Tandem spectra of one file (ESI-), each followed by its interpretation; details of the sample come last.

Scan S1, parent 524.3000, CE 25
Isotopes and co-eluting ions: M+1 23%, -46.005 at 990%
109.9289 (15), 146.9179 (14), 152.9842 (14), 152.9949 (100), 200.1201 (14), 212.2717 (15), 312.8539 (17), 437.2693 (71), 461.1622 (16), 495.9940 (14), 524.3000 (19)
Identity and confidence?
The ion is C24H47NO9P-. Observed at 112 s.

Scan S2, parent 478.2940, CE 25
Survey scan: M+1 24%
214.0486 (3), 281.2485 (100, C18H33O2- (loss of C5H12NO5P)), 478.2954 (9, C23H45NO7P- (precursor))
What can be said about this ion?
Likely the lipid LPE 18:1 (C23H46NO7P, [M-H]-). Observed at 109 s.

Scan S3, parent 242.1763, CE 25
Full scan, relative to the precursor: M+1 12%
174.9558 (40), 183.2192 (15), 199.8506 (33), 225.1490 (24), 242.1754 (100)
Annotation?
Best ion formula, uncertain: C13H24NO3-. Observed at 108 s.

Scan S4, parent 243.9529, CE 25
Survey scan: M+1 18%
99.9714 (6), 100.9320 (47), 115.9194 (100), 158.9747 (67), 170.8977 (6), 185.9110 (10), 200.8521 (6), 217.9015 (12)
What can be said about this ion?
Likely inorganic or metal-containing ion. Observed at 112 s.

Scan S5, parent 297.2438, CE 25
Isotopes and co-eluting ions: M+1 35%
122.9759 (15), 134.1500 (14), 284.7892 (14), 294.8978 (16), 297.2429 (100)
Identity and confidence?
Best ion formula, uncertain: C18H33O3-. Observed at 108 s.

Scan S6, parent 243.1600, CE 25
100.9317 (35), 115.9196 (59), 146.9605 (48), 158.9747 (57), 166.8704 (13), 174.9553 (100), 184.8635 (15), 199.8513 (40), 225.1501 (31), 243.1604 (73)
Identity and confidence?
Best ion formula, uncertain: C13H23O4-. Some main peaks are unassigned, so the spectrum may be mixed. The spectrum may be mixed. Observed at 108 s.

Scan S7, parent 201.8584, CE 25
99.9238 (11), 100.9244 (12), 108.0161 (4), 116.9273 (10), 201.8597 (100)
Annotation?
Likely inorganic or metal-containing ion. Observed at 114 s.

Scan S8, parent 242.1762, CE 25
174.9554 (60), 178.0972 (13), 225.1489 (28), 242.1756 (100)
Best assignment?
Best ion formula, uncertain: C13H24NO3-. Observed at 119 s.

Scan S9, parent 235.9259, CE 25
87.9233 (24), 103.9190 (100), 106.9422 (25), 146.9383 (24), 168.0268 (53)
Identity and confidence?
Likely inorganic or metal-containing ion. Observed at 118 s.

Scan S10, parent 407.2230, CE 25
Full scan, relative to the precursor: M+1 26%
76.0397 (4), 228.2521 (4), 270.0894 (9, C16H14O4-•), 295.0976 (21, C18H15O4- (loss of C8H16)), 299.0080 (4), 338.1517 (13, C21H22O4-•), 349.1415 (4), 407.2235 (100, C26H31O4- (precursor))
Which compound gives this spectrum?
Best ion formula, uncertain: C26H31O4-. Observed at 110 s.
Structure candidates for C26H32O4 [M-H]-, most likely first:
  COc1cc(O)cc2c1C(=O)C(CC=C(C)C)=C(CC=C(C)CCC=C(C)C)C2=O (0.16)
  C=CCc1c(OC(C)(C)C)cc(C=CC(=O)c2ccc(O)cc2)cc1OC(C)(C)C (0.03)
  other (0.81)

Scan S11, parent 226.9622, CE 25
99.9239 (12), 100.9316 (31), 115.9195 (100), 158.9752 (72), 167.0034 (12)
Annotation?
Likely inorganic or metal-containing ion. The spectrum may be mixed. Observed at 116 s.

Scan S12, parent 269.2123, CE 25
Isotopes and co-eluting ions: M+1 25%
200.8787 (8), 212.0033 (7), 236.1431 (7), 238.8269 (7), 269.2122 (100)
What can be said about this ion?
The ion is C16H29O3-. This scan alone may not settle the call. Observed at 117 s.

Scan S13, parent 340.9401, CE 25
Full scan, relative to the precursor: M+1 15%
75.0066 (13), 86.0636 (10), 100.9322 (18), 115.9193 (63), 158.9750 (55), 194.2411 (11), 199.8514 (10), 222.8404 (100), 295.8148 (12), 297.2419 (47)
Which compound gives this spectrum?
Likely inorganic or metal-containing ion. Observed at 113 s.

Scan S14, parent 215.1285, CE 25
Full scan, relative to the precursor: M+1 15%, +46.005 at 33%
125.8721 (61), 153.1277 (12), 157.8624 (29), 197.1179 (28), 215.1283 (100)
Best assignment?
Likely formula C11H20O4 ([M-H]-, ion C11H19O4-). Observed at 115 s.

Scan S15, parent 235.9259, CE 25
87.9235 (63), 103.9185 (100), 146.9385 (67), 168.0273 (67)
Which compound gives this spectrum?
Likely inorganic or metal-containing ion. Observed at 110 s.

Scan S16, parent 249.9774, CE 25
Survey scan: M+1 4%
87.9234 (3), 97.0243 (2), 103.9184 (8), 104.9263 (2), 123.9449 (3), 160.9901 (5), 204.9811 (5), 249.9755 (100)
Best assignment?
Likely inorganic or metal-containing ion. Observed at 109 s.

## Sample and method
Organism: Homo sapiens
MS platform: Thermo Q Exactive Orbitrap
Extract: methanol-chloroform lipid extraction
Genotype: STBD1 knockdown (shSTBD1)
Material: renal cancer cells
Method: negative ion mode
Strain: RCC4
Medium: DMEM with 10% fetal bovine serum
Title: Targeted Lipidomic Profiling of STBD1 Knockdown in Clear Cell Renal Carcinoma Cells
